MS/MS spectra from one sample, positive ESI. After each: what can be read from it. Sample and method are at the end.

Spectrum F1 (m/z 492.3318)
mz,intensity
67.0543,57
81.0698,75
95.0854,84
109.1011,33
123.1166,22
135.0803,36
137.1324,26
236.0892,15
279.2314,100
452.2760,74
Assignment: C28H46NO6+; most likely C28H42O6 as [M+NH4]+. No structure assigned. Observed at 461 s.
Assigned peaks: 279.2314 C18H31O2+ | 137.1324 C10H17+ | 135.0803 C9H11O+ | 123.1166 C9H15+ | 109.1011 C8H13+ | 95.0854 C7H11+ | 81.0698 C6H9+ | 67.0543 C5H7+

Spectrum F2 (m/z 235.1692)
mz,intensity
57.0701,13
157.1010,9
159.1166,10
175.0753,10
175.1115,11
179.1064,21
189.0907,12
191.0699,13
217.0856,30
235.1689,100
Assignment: C15H23O2+; most likely C15H22O2 as [M+H]+. No structure assigned. Observed at 461 s.
Chance of each structure for C15H22O2 [M+H]+: 3,5-Ditert-butyl-4-hydroxybenzaldehyde, CC(C)(C)c1cc(C=O)cc(C(C)(C)C)c1O 37% | 3,5-Di-tert-butylsalicylaldehyde, CC(C)(C)c1cc(C=O)c(O)c(C(C)(C)C)c1 19% | 3,5-Di-tert-butylbenzoic acid, CC(C)(C)c1cc(C(=O)O)cc(C(C)(C)C)c1 4% | other 40%
Assigned peaks: 235.1689 C15H23O2+ precursor | 179.1064 C11H15O2+ (loss of C4H8) | 175.1115 C12H15O+ (loss of C3H8O) | 159.1166 C12H15+ (loss of C3H8O2) | 157.1010 C12H13+ (loss of C3H10O2) | 57.0701 C4H9+

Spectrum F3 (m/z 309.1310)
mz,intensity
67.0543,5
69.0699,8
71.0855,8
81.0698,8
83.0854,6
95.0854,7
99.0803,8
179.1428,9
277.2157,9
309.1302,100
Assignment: C14H22NaO6+; most likely C14H22O6 as [M+Na]+. No structure assigned. Observed at 461 s.
Assigned peaks: 309.1302 C14H22NaO6+ precursor | 179.1428 C12H19O+ | 99.0803 C6H11O+ | 95.0854 C7H11+ | 83.0854 C6H11+ | 81.0698 C6H9+ | 71.0855 C5H11+ | 69.0699 C5H9+ | 67.0543 C5H7+

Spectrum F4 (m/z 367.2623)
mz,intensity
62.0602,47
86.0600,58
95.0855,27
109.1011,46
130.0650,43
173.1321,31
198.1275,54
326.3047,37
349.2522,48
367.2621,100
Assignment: Best ion formula, uncertain: C25H35O2+. Another ion of the same compound would help confirm this. Observed at 462 s.
Assigned peaks: 367.2621 C25H35O2+ precursor | 349.2522 C25H33O+ (loss of H2O) | 173.1321 C13H17+ | 109.1011 C8H13+ | 95.0855 C7H11+

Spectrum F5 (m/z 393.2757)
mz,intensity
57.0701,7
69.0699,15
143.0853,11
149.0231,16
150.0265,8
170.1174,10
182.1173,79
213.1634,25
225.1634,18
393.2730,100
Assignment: Low-mass fragments fit 170.1174 C9H16NO2+, 143.0853 C11H11+, 69.0699 C5H9+, 57.0701 C4H9+. No confident formula. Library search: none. Observed at 463 s.

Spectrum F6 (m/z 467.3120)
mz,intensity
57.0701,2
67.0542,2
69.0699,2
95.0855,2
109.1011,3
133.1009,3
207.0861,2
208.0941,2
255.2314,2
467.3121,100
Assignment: C28H44NaO4+; most likely C28H44O4 as [M+Na]+. No structure assigned. Observed at 464 s.
Assigned peaks: 467.3121 C28H44NaO4+ precursor | 255.2314 C16H31O2+ | 133.1009 C10H13+ | 109.1011 C8H13+ | 95.0855 C7H11+ | 69.0699 C5H9+ | 67.0542 C5H7+ | 57.0701 C4H9+

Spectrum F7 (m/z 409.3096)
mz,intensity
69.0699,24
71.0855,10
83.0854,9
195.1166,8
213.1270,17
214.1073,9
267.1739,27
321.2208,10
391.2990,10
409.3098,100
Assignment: Ion formula C28H41O2+; adduct and structure open. This scan alone may not settle the call. Observed at 464 s.
Assigned peaks: 409.3098 C28H41O2+ precursor | 391.2990 C28H39O+ (loss of H2O) | 321.2208 C23H29O+ (loss of C5H12O) | 267.1739 C19H23O+ | 213.1270 C15H17O+ | 195.1166 C15H15+ | 83.0854 C6H11+ | 71.0855 C5H11+ | 69.0699 C5H9+

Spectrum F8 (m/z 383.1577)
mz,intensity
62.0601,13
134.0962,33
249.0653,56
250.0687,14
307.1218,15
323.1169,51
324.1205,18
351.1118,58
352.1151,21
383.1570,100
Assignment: Low-mass fragments fit 134.0962 C9H12N+, 62.0601 C2H8NO+. No confident formula. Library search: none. Observed at 465 s.

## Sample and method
Organism or sample type: Alternaria
Acquired on: Q Exactive
Material: fungal culture extract
Extract: ethyl acetate
Time: 3 weeks
Method: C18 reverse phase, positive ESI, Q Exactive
Study: Chemical and Genetic Fungal Diversity
Tags: LCMS, ALTERNARIA
